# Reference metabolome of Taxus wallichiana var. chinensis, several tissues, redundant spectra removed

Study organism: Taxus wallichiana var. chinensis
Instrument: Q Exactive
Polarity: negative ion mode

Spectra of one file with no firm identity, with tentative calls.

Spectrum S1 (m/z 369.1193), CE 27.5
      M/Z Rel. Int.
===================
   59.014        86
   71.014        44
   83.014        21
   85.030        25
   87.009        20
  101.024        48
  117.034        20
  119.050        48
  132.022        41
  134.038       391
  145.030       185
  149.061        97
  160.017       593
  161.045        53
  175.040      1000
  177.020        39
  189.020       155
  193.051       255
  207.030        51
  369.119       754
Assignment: [M-H]- of C17H22O9; a weak lead is COc1cc(C=CC(=O)OCC2OC(OC)C(O)C(O)C2O)ccc1O or something close to it. Class: Cinnamic acids and derivatives.
Chance of each structure for C17H22O9 [M-H]-: 0.38 COc1cc(C=CC(=O)OCC2OC(OC)C(O)C(O)C2O)ccc1O; 0.04 COc1cc(C=CC(=O)OC2C(O)C(O)C(O)C(O)C2OC)ccc1O (in silico); 0.58 something else
Annotated peaks: 59.014 C2H3O2-; 71.014 C3H3O2-; 101.024 C4H5O3-; 119.050 C8H7O-; 134.038 C8H6O2-•; 145.030 C9H5O2-; 149.061 C9H9O2-; 161.045 C6H9O5-; 175.040 C10H7O3-; 193.051 C10H9O4-; 207.030 C10H7O5-; 369.119 precursor

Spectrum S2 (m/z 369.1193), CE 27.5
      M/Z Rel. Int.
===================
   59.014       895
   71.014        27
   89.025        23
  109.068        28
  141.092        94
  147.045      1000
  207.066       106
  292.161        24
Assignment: [M+CH3COO]- of C15H18O7; a weak lead is 1-O-trans-cinnamoyl-beta-D-glucopyranose, O=C(C=Cc1ccccc1)OC1OC(CO)C(O)C(O)C1O or something close to it.
Chance of each structure for C15H18O7 [M+CH3COO]-: 0.60 1-O-trans-cinnamoyl-beta-D-glucopyranose, O=C(C=Cc1ccccc1)OC1OC(CO)C(O)C(O)C1O; 0.12 2-O-Cinnamoyl-glucopyranose, O=C(C=Cc1ccccc1)OC1C(O)OC(CO)C(O)C1O; 0.05 t-Cinnamoyl glucose, O=C(C=Cc1ccccc1)OCC1OC(O)C(O)C(O)C1O; 0.23 something else
Annotated peaks: 59.014 C2H3O2-; 141.092 C8H13O2-; 147.045 C9H7O2-; 207.066 C11H11O4-

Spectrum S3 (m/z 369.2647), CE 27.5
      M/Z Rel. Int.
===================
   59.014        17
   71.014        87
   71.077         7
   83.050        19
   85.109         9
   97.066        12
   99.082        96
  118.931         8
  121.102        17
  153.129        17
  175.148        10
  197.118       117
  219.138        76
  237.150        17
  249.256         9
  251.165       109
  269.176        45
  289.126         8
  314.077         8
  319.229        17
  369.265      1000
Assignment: Ion C21H37O5-, likely [M-H]- of C21H38O5; structure open.
Annotated peaks: 59.014 C2H3O2-; 71.014 C3H3O2-; 83.050 C5H7O-; 97.066 C6H9O-; 99.082 C6H11O-; 121.102 C9H13-; 153.129 C10H17O-; 197.118 C11H17O3-; 237.150 C14H21O3-; 251.165 C15H23O3-; 269.176 C15H25O4-; 319.229 C20H31O3- loss of CH6O2; 369.265 precursor

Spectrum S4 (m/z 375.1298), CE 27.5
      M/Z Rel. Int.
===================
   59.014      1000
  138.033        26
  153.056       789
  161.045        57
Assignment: Likely vanilloloside, COc1cc(CO)ccc1OC1OC(CO)C(O)C(O)C1O or a close isomer (C14H20O8, [M+CH3COO]-). Class: Organooxygen compounds.
Chance of each structure for C14H20O8 [M+CH3COO]-: 0.87 vanilloloside, COc1cc(CO)ccc1OC1OC(CO)C(O)C(O)C1O; 0.13 something else
Annotated peaks: 59.014 C2H3O2-; 153.056 C8H9O3-; 161.045 C6H9O5-

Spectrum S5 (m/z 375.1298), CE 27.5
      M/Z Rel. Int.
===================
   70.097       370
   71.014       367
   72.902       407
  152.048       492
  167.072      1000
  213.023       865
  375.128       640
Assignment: Tentative composition C16H23O10-.
Chance of each structure for C15H22O8 [M+HCOO]-: 0.18 COc1cc(CCO)ccc1OC1OC(CO)C(O)C(O)C1O; 0.09 COc1cc(C(C)O)ccc1OC1OC(CO)C(O)C(O)C1O; 0.09 1-(p-Hydroxyphenyl)propylene glycol 4'-glucoside, CC(O)C(O)c1ccc(OC2OC(CO)C(O)C(O)C2O)cc1; 0.64 something else
Annotated peaks: 71.014 C3H3O2-; 152.048 C8H8O3-•; 167.072 C9H11O3-; 375.128 precursor

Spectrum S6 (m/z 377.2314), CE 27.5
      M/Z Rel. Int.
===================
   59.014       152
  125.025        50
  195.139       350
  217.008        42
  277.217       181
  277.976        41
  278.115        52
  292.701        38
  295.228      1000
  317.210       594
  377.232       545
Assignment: Losses from the precursor: C2H4O2 to 317.210. Low-mass fragments fit 59.014 C2H3O2-.

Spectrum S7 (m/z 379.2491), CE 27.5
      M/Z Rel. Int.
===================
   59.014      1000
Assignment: Ion C22H35O5-, likely [M-H]- of C22H36O5; structure open.
Annotated peaks: 59.014 C2H3O2-

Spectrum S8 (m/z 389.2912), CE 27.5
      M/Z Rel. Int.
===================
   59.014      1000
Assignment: Ion C21H41O6-, likely [M-H]- of C21H42O6; structure open.
Annotated peaks: 59.014 C2H3O2-
